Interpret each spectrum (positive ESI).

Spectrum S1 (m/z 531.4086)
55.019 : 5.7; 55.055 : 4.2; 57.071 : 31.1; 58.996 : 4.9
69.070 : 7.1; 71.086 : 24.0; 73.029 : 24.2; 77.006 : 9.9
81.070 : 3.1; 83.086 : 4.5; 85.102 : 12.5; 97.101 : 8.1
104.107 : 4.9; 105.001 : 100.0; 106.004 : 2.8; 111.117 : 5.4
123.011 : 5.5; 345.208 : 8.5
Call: Likely CCCCCCCCCCCCOC(=O)CCSCCC(=O)OCCCCCCC(O)CCCCC or a close isomer (C30H58O5S, [M+H]+). Likely class: Carboxylic acids and derivatives. Estimated probability 0.87. RT 224 s.
Chance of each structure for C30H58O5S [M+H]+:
  Didodecyl 3,3'-sulphinylbispropionate, CCCCCCCCCCCCOC(=O)CC[S+]([O-])CCC(=O)OCCCCCCCCCCCC, p=0.30
  CCCCCCCCCCCCOC(=O)CCSCCC(=O)OCCCCCCC(O)CCCCC, p=0.05
  CCCCCCCCCCCCOC(=O)CCSCC(O)C(=O)OCCCCCCCCCCCC, p=0.04
  CC(C)CCCCCCCCCOC(=O)CC[S+]([O-])CCC(=O)OCCCCCCCCCC(C)C (in silico), p=0.03
  CCCCCCCCCCCCOC(=O)CCSCCC(=O)OCCCCCCCCCCCCO (in silico), p=0.03
  not listed, p=0.55
Peaks:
  345.208 C18H33O4S+
  123.011 C3H7O3S+
  111.117 C8H15+
  105.001 C3H5O2S+
  97.101 C7H13+
  85.102 C6H13+
  83.086 C6H11+
  77.006 C2H5OS+
  73.029 C3H5O2+
  71.086 C5H11+
  69.070 C5H9+
  58.996 C2H3S+
  57.071 C4H9+
  55.055 C4H7+
  55.019 C3H3O+

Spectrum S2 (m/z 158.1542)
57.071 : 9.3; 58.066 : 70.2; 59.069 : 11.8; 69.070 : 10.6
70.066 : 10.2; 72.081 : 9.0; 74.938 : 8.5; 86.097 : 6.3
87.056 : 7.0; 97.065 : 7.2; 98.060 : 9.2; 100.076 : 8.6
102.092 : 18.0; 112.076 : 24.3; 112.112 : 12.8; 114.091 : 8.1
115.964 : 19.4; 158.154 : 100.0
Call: Likely formula C9H19NO ([M+H]+, ion C9H20NO+). Estimated probability 0.75. RT 225 s.
Chance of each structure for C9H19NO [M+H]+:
  2,2,6,6-Tetramethyl-4-piperidinol, CC1(C)CC(O)CC(C)(C)N1, p=0.35
  2-ethyl-4,4,6-trimethyl-1,3-oxazinane, CCC1NC(C)(C)CC(C)O1, p=0.04
  not listed, p=0.61
Peaks:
  158.154 C9H20NO+ precursor
  114.091 C6H12NO+
  112.112 C7H14N+
  102.092 C5H12NO+
  100.076 C5H10NO+
  86.097 C5H12N+
  72.081 C4H10N+
  70.066 C4H8N+
  69.070 C5H9+
  58.066 C3H8N+
  57.071 C4H9+

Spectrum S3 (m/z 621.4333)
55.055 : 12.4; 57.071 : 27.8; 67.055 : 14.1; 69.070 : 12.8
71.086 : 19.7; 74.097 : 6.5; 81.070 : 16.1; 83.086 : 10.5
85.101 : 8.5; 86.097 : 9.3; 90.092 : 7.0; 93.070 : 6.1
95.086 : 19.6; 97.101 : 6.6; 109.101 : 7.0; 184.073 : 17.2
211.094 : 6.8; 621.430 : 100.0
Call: Small ions: 109.101 C8H13+, 97.101 C7H13+, 95.086 C7H11+, 93.070 C7H9+, 90.092 C4H12NO+, 86.097 C5H12N+, 85.101 C6H13+, 83.086 C6H11+, 81.070 C6H9+, 74.097 C4H12N+, 71.086 C5H11+, 69.070 C5H9+, 67.055 C5H7+, 57.071 C4H9+, 55.055 C4H7+. RT 225 s.

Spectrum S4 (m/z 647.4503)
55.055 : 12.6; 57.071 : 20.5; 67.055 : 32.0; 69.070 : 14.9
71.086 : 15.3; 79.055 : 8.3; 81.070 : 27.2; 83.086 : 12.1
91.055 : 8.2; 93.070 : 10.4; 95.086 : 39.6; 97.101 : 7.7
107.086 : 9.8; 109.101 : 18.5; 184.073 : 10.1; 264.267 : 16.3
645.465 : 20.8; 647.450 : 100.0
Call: Small ions: 109.101 C8H13+, 107.086 C8H11+, 97.101 C7H13+, 95.086 C7H11+, 93.070 C7H9+, 91.055 C7H7+, 83.086 C6H11+, 81.070 C6H9+, 79.055 C6H7+, 71.086 C5H11+, 69.070 C5H9+, 67.055 C5H7+, 57.071 C4H9+, 55.055 C4H7+. Often a marker: 91.055 (benzyl or tropylium); isomers are possible. RT 225 s.

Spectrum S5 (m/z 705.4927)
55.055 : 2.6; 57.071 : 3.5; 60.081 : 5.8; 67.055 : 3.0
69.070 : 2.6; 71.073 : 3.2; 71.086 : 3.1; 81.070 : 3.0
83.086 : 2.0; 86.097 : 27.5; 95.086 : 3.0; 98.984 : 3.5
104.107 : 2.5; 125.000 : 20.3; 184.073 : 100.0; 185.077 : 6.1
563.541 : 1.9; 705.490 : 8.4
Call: Small ions: 86.097 C5H12N+, 60.081 C3H10N+. RT 225 s.

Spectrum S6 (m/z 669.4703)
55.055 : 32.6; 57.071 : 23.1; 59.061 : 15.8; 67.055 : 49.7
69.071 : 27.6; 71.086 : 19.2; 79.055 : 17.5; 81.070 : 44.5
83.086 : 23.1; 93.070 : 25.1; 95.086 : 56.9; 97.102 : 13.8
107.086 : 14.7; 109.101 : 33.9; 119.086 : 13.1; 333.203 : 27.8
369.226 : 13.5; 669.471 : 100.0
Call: Ion formula probably C39H66NaO7+. RT 226 s.
Peaks:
  669.471 C39H66NaO7+ precursor
  119.086 C9H11+
  109.101 C8H13+
  107.086 C8H11+
  97.102 C7H13+
  95.086 C7H11+
  93.070 C7H9+
  83.086 C6H11+
  81.070 C6H9+
  79.055 C6H7+
  71.086 C5H11+
  69.071 C5H9+
  67.055 C5H7+
  57.071 C4H9+
  55.055 C4H7+

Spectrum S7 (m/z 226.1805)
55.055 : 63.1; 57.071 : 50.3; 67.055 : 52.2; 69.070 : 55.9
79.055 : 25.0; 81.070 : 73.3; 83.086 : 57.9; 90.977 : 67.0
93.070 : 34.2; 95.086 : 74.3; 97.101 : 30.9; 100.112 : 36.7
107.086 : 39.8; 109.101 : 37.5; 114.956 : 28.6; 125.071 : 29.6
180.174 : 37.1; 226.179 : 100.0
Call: Ion formula probably C13H24NO2+. Estimated probability 0.83. RT 226 s.
Peaks:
  226.179 C13H24NO2+ precursor
  180.174 C12H22N+
  109.101 C8H13+
  107.086 C8H11+
  100.112 C6H14N+
  97.101 C7H13+
  95.086 C7H11+
  93.070 C7H9+
  83.086 C6H11+
  81.070 C6H9+
  79.055 C6H7+
  69.070 C5H9+
  67.055 C5H7+
  57.071 C4H9+
  55.055 C4H7+

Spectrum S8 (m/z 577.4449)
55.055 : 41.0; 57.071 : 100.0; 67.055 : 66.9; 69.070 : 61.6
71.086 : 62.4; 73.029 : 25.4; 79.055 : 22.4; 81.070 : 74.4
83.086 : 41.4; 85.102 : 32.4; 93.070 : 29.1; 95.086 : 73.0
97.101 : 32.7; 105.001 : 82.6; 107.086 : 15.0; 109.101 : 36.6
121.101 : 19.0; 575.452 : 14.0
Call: Small ions: 121.101 C9H13+, 109.101 C8H13+, 107.086 C8H11+, 97.101 C7H13+, 95.086 C7H11+, 93.070 C7H9+, 85.102 C6H13+, 83.086 C6H11+, 81.070 C6H9+, 79.055 C6H7+, 73.029 C3H5O2+, 71.086 C5H11+, 69.070 C5H9+, 67.055 C5H7+, 57.071 C4H9+, 55.055 C4H7+. RT 229 s.

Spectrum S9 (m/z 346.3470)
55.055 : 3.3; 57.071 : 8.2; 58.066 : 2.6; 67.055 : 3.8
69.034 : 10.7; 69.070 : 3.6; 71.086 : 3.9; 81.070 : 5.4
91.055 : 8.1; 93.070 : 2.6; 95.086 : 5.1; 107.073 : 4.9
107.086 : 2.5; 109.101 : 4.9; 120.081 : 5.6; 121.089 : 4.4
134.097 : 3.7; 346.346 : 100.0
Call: Small ions: 134.097 C9H12N+, 120.081 C8H10N+, 109.101 C8H13+, 107.086 C8H11+, 95.086 C7H11+, 93.070 C7H9+, 91.055 C7H7+, 81.070 C6H9+, 71.086 C5H11+, 69.070 C5H9+, 69.034 C4H5O+, 67.055 C5H7+, 58.066 C3H8N+, 57.071 C4H9+, 55.055 C4H7+. Often a marker: 120.081 (phenylalanine immonium), 91.055 (benzyl or tropylium); isomers are possible. RT 230 s.

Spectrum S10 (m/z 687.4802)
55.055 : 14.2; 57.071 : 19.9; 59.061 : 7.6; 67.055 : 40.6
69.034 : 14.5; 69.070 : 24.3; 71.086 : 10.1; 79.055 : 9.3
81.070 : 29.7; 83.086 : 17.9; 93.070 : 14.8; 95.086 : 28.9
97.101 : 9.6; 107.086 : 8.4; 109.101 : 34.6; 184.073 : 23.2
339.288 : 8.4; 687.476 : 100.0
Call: Formula candidates: C36H67N2O10+, score 0.10. Small ions: 109.101 C8H13+, 107.086 C8H11+, 97.101 C7H13+, 95.086 C7H11+, 93.070 C7H9+, 83.086 C6H11+, 81.070 C6H9+, 79.055 C6H7+, 71.086 C5H11+, 69.070 C5H9+, 69.034 C4H5O+, 67.055 C5H7+, 59.061 C2H7N2+, 57.071 C4H9+, 55.055 C4H7+. RT 230 s.

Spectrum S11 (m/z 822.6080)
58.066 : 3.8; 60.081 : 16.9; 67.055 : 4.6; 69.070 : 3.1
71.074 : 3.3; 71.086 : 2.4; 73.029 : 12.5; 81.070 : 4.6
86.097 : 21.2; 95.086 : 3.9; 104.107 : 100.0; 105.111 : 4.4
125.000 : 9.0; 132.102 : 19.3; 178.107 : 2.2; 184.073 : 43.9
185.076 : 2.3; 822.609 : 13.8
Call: Small ions: 104.107 C5H14NO+, 86.097 C5H12N+, 73.029 C3H5O2+, 60.081 C3H10N+. Often a marker: 104.107 (choline); isomers are possible. RT 232 s.

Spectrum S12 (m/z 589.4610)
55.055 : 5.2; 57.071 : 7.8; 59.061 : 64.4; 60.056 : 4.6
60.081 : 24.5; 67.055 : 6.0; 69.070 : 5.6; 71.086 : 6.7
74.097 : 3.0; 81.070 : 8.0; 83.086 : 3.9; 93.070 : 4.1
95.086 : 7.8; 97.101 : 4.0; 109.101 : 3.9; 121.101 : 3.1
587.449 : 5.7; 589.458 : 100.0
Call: Formula candidates: C32H65N2O5S+, score 0.10. Small ions: 109.101 C8H13+, 97.101 C7H13+, 95.086 C7H11+, 93.070 C7H9+, 83.086 C6H11+, 81.070 C6H9+, 71.086 C5H11+, 69.070 C5H9+, 67.055 C5H7+, 60.081 C3H10N+, 59.061 C2H7N2+, 57.071 C4H9+, 55.055 C4H7+. RT 232 s.

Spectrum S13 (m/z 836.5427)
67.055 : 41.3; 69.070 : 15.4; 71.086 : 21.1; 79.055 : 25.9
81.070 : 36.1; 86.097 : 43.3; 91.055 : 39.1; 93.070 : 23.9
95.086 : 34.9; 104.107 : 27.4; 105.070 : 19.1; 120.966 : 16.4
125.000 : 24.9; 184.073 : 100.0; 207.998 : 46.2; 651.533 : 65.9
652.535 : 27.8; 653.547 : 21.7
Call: Likely formula C46H78NO10P ([M+H]+, ion C46H79NO10P+). Likely class: Glycerophospholipids. This scan alone may not settle the call. Estimated probability 0.74. RT 235 s.
Peaks:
  184.073 C5H15NO4P+
  125.000 C2H6O4P+
  105.070 C8H9+
  104.107 C5H14NO+
  95.086 C7H11+
  93.070 C7H9+
  91.055 C7H7+
  86.097 C5H12N+
  81.070 C6H9+
  79.055 C6H7+
  71.086 C5H11+
  69.070 C5H9+
  67.055 C5H7+

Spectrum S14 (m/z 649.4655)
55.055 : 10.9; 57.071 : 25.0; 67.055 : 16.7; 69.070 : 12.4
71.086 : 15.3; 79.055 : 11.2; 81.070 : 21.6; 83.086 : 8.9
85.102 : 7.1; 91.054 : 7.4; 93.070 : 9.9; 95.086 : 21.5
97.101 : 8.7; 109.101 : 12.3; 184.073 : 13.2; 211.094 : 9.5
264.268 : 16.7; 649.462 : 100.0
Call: Small ions: 109.101 C8H13+, 97.101 C7H13+, 95.086 C7H11+, 93.070 C7H9+, 91.054 C7H7+, 85.102 C6H13+, 83.086 C6H11+, 81.070 C6H9+, 79.055 C6H7+, 71.086 C5H11+, 69.070 C5H9+, 67.055 C5H7+, 57.071 C4H9+, 55.055 C4H7+. Often a marker: 91.054 (benzyl or tropylium); isomers are possible. RT 237 s.

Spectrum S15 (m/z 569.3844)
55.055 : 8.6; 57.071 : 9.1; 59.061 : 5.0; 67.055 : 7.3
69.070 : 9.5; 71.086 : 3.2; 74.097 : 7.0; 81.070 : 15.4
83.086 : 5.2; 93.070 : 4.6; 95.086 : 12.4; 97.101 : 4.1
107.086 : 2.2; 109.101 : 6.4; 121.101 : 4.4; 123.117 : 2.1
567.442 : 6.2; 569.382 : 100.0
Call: Small ions: 123.117 C9H15+, 121.101 C9H13+, 109.101 C8H13+, 107.086 C8H11+, 97.101 C7H13+, 95.086 C7H11+, 93.070 C7H9+, 83.086 C6H11+, 81.070 C6H9+, 74.097 C4H12N+, 71.086 C5H11+, 69.070 C5H9+, 67.055 C5H7+, 59.061 C2H7N2+, 57.071 C4H9+, 55.055 C4H7+. RT 237 s.

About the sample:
Instrument: Q Exactive Plus
Preparation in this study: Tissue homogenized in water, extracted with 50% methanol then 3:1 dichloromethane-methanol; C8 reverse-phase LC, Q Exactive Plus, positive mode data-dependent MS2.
Method: C8 reverse phase, positive mode ddMS2, Q Exactive Plus
Run type: standard
Data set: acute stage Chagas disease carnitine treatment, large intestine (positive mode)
